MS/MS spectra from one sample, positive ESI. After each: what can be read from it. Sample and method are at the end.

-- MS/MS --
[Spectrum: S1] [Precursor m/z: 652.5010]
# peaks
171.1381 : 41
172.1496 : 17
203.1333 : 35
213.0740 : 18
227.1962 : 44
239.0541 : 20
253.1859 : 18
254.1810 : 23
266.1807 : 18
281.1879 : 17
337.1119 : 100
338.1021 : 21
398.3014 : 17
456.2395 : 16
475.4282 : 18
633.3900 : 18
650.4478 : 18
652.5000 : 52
Best ion formula, uncertain: C34H70NO10+. This scan alone may not settle the call. Observed at 495 s.

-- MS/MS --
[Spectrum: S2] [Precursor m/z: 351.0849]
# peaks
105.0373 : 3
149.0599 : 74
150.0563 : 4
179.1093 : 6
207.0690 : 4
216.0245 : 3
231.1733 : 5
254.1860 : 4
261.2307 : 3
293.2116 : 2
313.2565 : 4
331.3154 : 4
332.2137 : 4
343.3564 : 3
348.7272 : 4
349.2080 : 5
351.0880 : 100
Candidate ion formulas, none certain: C12H19N2O8S+, score 0.10. Observed at 329 s.

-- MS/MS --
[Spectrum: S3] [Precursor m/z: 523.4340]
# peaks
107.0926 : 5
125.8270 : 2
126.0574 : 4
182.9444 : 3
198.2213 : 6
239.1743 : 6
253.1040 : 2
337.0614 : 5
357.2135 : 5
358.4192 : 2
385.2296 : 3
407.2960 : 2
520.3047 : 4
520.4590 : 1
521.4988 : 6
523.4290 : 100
Best ion formula, uncertain: C30H60NaO5+. This ion alone may not settle the call. Observed at 585 s.

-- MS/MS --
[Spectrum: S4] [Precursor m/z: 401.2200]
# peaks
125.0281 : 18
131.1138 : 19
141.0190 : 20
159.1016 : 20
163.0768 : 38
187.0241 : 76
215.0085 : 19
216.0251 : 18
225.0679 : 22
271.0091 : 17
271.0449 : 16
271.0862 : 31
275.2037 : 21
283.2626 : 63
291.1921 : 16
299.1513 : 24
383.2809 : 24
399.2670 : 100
Best ion formula, uncertain: C20H33O8+. This scan alone may not settle the call. Some main peaks are unassigned, so the spectrum may be mixed. Observed at 380 s.

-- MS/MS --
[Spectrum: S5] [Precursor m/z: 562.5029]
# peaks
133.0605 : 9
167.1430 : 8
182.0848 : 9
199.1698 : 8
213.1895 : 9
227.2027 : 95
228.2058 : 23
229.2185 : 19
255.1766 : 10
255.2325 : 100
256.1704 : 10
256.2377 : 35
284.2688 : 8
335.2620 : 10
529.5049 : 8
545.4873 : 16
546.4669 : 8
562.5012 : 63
[M+NH4]+ of C32H64O6; probably 2-[2-[2-(2-dodecoxyethoxy)ethoxy]ethoxy]ethyl dodecanoate, CCCCCCCCCCCCOCCOCCOCCOCCOC(=O)CCCCCCCCCCC or a near isomer. This scan alone may not settle the call. Confidence 0.72. Observed at 577 s.
Annotated peaks: 562.5012: C32H68NO6+ (precursor); 255.2325: C16H31O2+; 229.2185: C14H29O2+; 227.2027: C14H27O2+; 199.1698: C12H23O2+; 167.1430: C11H19O+
Chance of each structure for C32H64O6 [M+NH4]+: 2-[2-[2-(2-dodecoxyethoxy)ethoxy]ethoxy]ethyl dodecanoate, CCCCCCCCCCCCOCCOCCOCCOCCOC(=O)CCCCCCCCCCC: 0.72; none of these: 0.28

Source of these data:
Sample origin: Homo sapiens
Acquired on: maXis
Sample: method: reverse phase C18, positive ESI, maXis II; treatment: decomposition of donor body outdoors; extract: 80% methanol; clinical group: deceased; material: skin swab
Data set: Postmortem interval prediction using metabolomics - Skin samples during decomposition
